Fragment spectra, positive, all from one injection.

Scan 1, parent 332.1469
dominant (>50%): 149.0599 [C9H9O2+ (loss of C9H13NO3)] / 165.0540 [C9H9O3+ (loss of C9H13NO2)]
major (15-50%): 166.0574
minor (4-15%): 99.0437 [C5H7O2+] / 105.0346 [C7H5O+] / 121.0300 [C7H5O2+] / 150.0628 / 165.1295 / 279.2347 / 295.2309
trace (<4%): 97.0952 / 107.0700 / 122.0083 / 127.1123 / 140.1180 / 148.9523 / 150.0266 / 155.1098 / 169.0780 / 183.1292 / 213.1518 / 216.1169 / 231.0503 / 241.0900 / 243.1138 / 253.0107 / 293.1732 / 307.2380
What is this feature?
C18H22NO5+; most likely C18H18O5 as [M+NH4]+. No structure assigned. A better scan would help confirm this. Eluted at 281 s.
Candidates for C18H18O5 [M+NH4]+, with the chance of each: 43% Diethylene glycol dibenzoate, O=C(OCCOCCOC(=O)c1ccccc1)c1ccccc1; 57% something else

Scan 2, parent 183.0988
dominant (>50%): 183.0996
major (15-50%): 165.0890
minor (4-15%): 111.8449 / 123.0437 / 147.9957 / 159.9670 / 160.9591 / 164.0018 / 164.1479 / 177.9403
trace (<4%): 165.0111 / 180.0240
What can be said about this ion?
Best ion formula, uncertain: C6H11N6O+. A better scan would help confirm this. Eluted at 278 s.

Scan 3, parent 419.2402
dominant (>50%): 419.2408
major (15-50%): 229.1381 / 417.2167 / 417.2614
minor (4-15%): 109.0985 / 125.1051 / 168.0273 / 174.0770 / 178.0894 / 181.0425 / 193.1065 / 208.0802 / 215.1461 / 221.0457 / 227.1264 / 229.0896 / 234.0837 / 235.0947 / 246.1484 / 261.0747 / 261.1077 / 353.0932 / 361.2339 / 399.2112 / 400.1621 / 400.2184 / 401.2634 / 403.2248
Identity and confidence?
Best ion formula, uncertain: C22H36NaO6+. The call may need more than this one scan. Eluted at 277 s.

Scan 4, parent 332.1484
dominant (>50%): 149.0595 [C9H9O2+ (loss of C9H13NO3)]
minor (4-15%): 83.0877 / 119.0837 / 123.0370 / 135.1066 / 141.0857 / 151.0985 / 155.0943 / 155.1440 / 165.0207 / 165.0508 / 167.0450 / 167.1133 / 171.0962 / 175.1150 / 181.0379 / 183.1080 / 193.0801 / 259.2059 / 261.1240 / 267.1543 / 277.2116 / 294.1855 / 295.1997 / 298.0921 / 300.0966 / 313.2376 / 315.2184
What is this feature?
Best ion formula, uncertain: C18H22NO5+. Eluted at 280 s.

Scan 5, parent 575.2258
dominant (>50%): 337.1027 [C18H18NaO5+]
major (15-50%): 261.1078 [C13H18NaO4+] / 335.1817 / 335.2076 / 338.1055 / 365.1362
minor (4-15%): 127.0818 / 167.0919 [C6H15O5+] / 207.0999 / 209.0911 / 233.0752 / 249.1579 / 261.0308 / 262.1137 / 283.1632 / 333.2085 [C20H29O4+] / 336.2063 / 337.0432 / 337.1870 [C15H29O8+] / 338.0684 / 351.2165 / 353.0971 [C18H18NaO6+] / 365.0643 / 366.1373 / 389.1901 / 474.2975 / 572.3311 / 573.2917
What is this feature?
Best ion formula, uncertain: C31H36NaO9+. A better scan would help confirm this. Eluted at 281 s.

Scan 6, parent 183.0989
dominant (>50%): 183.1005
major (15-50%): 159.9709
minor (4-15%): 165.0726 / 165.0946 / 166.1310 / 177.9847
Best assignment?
Best ion formula, uncertain: C10H15O3+. A better scan would help confirm this. Eluted at 281 s.

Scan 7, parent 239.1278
dominant (>50%): 163.0753 [C10H11O2+ (loss of C3H8O2)]
major (15-50%): 105.0348 [C7H5O+ (loss of C6H14O3)] / 239.1241
minor (4-15%): 85.1029 [C6H13+ (loss of C7H6O4)] / 100.0842 / 102.0881 / 117.0977 / 137.1383 / 145.0991 / 161.0856 / 163.0366 / 164.0832 / 181.0891 / 203.1151 / 203.1616 / 203.1881 / 221.1353 / 224.1241
trace (<4%): 141.0851 / 164.0629 / 165.0877 / 175.1504 / 213.0812 / 215.0137
Which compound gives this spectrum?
C13H19O4+; most likely C13H18O4 as [M+H]+. No structure assigned. A better scan would help confirm this. Eluted at 278 s.
Candidates for C13H18O4 [M+H]+, with the chance of each: 17% 1-(2-hydroxypropoxy)propan-2-yl benzoate, CC(O)COCC(C)OC(=O)c1ccccc1; 8% 1-(1-hydroxypropan-2-yloxy)propan-2-yl benzoate, CC(CO)OCC(C)OC(=O)c1ccccc1; 8% 2-(2-hydroxypropoxy)propyl benzoate, CC(O)COC(C)COC(=O)c1ccccc1; 5% 3-(3-hydroxypropoxy)propyl benzoate, O=C(OCCCOCCCO)c1ccccc1; 4% 2-(1-hydroxypropan-2-yloxy)propyl benzoate, CC(CO)OC(C)COC(=O)c1ccccc1; 58% something else

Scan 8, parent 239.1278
dominant (>50%): 163.0764 [C10H11O2+ (loss of C3H8O2)]
major (15-50%): 105.0356 / 117.0926 [C6H13O2+ (loss of C7H6O2)] / 239.1248
minor (4-15%): 95.0852 [C7H11+ (loss of C6H8O4)] / 105.0194 [C3H5O4+ (loss of C10H14)] / 111.0788 [C7H11O+ (loss of C6H8O3)] / 119.0741 / 164.0787 / 165.0818 / 165.1289 [C11H17O+ (loss of C2H2O3)] / 197.1671 / 205.1606 / 221.1576
trace (<4%): 99.0855 / 194.1379
Best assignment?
C13H19O4+; most likely C13H18O4 as [M+H]+. No structure assigned. A better scan would help confirm this. Eluted at 277 s.
Candidates for C13H18O4 [M+H]+, with the chance of each: 17% 1-(2-hydroxypropoxy)propan-2-yl benzoate, CC(O)COCC(C)OC(=O)c1ccccc1; 8% 1-(1-hydroxypropan-2-yloxy)propan-2-yl benzoate, CC(CO)OCC(C)OC(=O)c1ccccc1; 8% 2-(2-hydroxypropoxy)propyl benzoate, CC(O)COC(C)COC(=O)c1ccccc1; 5% 3-(3-hydroxypropoxy)propyl benzoate, O=C(OCCCOCCCO)c1ccccc1; 4% 2-(1-hydroxypropan-2-yloxy)propyl benzoate, CC(CO)OC(C)COC(=O)c1ccccc1; 58% something else

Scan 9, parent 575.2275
dominant (>50%): 261.1087 [C13H18NaO4+] / 337.1032 [C18H18NaO5+]
major (15-50%): 338.1097 / 365.1398
minor (4-15%): 171.0805 [C12H11O+] / 179.1051 / 191.0726 / 231.1071 / 233.0457 [C12H9O5+] / 233.0822 [C13H13O4+] / 251.0994 / 261.1504 [C16H21O3+] / 265.1320 / 289.1797 / 336.2169 / 339.1075 / 351.1708 / 362.1946 / 366.0983 / 375.2008 / 387.2286 / 435.2367 / 461.2509 / 463.2779 / 519.2874 / 537.2822 / 573.2364 / 573.3099
What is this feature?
Best ion formula, uncertain: C31H36NaO9+. A better scan would help confirm this. Eluted at 279 s.

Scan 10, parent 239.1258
dominant (>50%): 163.0744 [C10H11O2+ (loss of C3H8O2)]
major (15-50%): 105.0332 [C7H5O+ (loss of C6H14O3)] / 117.0905 [C6H13O2+ (loss of C7H6O2)] / 164.0748
minor (4-15%): 106.0237 / 106.0381 / 107.0850 [C8H11+ (loss of C5H8O4)] / 123.0472 / 125.0936 / 133.1069 / 159.8105 / 163.0163 / 181.0780 / 193.1404 / 221.0717 / 221.1157 [C13H17O3+ (loss of H2O)] / 221.1552 / 223.1657
trace (<4%): 228.0509
Identity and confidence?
C13H19O4+; most likely C13H18O4 as [M+H]+. No structure assigned. A better scan would help confirm this. Eluted at 279 s.
Candidates for C13H18O4 [M+H]+, with the chance of each: 31% 1-(2-hydroxypropoxy)propan-2-yl benzoate, CC(O)COCC(C)OC(=O)c1ccccc1; 7% 1-(1-hydroxypropan-2-yloxy)propan-2-yl benzoate, CC(CO)OCC(C)OC(=O)c1ccccc1; 62% something else

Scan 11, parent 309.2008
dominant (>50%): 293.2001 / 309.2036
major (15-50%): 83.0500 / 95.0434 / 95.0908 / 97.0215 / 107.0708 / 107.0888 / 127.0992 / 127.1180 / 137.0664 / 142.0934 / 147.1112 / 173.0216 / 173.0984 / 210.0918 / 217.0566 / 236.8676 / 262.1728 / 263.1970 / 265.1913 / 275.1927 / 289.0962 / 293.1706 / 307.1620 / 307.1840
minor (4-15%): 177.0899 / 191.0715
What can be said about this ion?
Losses from the precursor: CH2O2 to 263.1970. Fragments with one fitting formula: 147.1112 C6H15N2O2+. Eluted at 280 s.

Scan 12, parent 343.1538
dominant (>50%): 163.0760 [C10H11O2+ (loss of C10H12O3)]
major (15-50%): 105.0324 [C7H5O+] / 164.0792
minor (4-15%): 95.0817 / 99.0321 / 99.0414 / 106.0391 / 119.0790 / 125.0950 [C8H13O+] / 163.0359 / 163.1118 [C11H15O+ (loss of C9H8O4)] / 173.1147 / 175.1516 / 186.0397 / 189.1197 / 195.1034 [C11H15O3+ (loss of C9H8O2)] / 203.1103 / 207.0858 / 208.1183 / 212.1252 / 221.1483 / 277.1843 / 295.2265 / 306.2413 / 324.2636 / 327.1909 / 328.9198 / 341.2779
Which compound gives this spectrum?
[M+H]+ of C20H22O5; best candidate, uncertain: Di(propylene glycol) dibenzoate, CC(COCC(C)OC(=O)c1ccccc1)OC(=O)c1ccccc1. Eluted at 279 s.
Candidates for C20H22O5 [M+H]+, with the chance of each: 54% Di(propylene glycol) dibenzoate, CC(COCC(C)OC(=O)c1ccccc1)OC(=O)c1ccccc1; 7% 2-(2-benzoyloxypropoxy)propyl benzoate, CC(COC(=O)c1ccccc1)OCC(C)OC(=O)c1ccccc1; 5% 3-(3-benzoyloxypropoxy)propyl benzoate, O=C(OCCCOCCCOC(=O)c1ccccc1)c1ccccc1; 34% something else

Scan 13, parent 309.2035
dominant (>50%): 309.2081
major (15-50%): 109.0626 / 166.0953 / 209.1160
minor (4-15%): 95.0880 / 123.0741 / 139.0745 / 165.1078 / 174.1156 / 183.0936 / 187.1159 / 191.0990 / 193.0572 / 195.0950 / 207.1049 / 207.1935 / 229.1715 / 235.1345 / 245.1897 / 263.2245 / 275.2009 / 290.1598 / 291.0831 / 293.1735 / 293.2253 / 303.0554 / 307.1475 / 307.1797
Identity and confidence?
Best ion formula, uncertain: C18H29O4+. A better scan would help confirm this. Eluted at 278 s.

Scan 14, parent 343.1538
dominant (>50%): 163.0760 [C10H11O2+ (loss of C10H12O3)]
major (15-50%): 105.0316 / 164.0791
minor (4-15%): 129.0887 / 131.1315 / 137.1312 [C10H17+] / 149.0923 / 153.0730 / 157.1268 / 183.1167 [C14H15+ (loss of C6H8O5)] / 197.0903 / 201.0872 / 209.0567 / 255.1260 / 258.1021 / 261.1639 / 271.0629 [C15H11O5+ (loss of C5H12)] / 296.2362 / 303.2430 / 309.1977 / 325.2285 / 325.2929 / 341.2498
trace (<4%): 149.0601 / 185.0874 / 185.1154 / 206.0436 / 232.0574
Best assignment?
[M+H]+ of C20H22O5; best candidate, uncertain: Di(propylene glycol) dibenzoate, CC(COCC(C)OC(=O)c1ccccc1)OC(=O)c1ccccc1. Eluted at 281 s.
Candidates for C20H22O5 [M+H]+, with the chance of each: 54% Di(propylene glycol) dibenzoate, CC(COCC(C)OC(=O)c1ccccc1)OC(=O)c1ccccc1; 5% 2-(2-benzoyloxypropoxy)propyl benzoate, CC(COC(=O)c1ccccc1)OCC(C)OC(=O)c1ccccc1; 4% 3-(2-benzoyloxypropoxy)propyl benzoate, CC(COCCCOC(=O)c1ccccc1)OC(=O)c1ccccc1; 37% something else

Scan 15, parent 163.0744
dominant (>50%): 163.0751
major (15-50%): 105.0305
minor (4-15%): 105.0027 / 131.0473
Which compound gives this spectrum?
Composition C10H11O2+; not identified further. A better scan would help confirm this. Eluted at 281 s.

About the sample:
Species: Homo sapiens
Acquired on: maXis
Sample metadata: treatment: decomposition of donor body outdoors; material: skin swab; extract: 80% methanol; clinical group: deceased; method: reverse phase C18, positive ESI, maXis II
Dataset: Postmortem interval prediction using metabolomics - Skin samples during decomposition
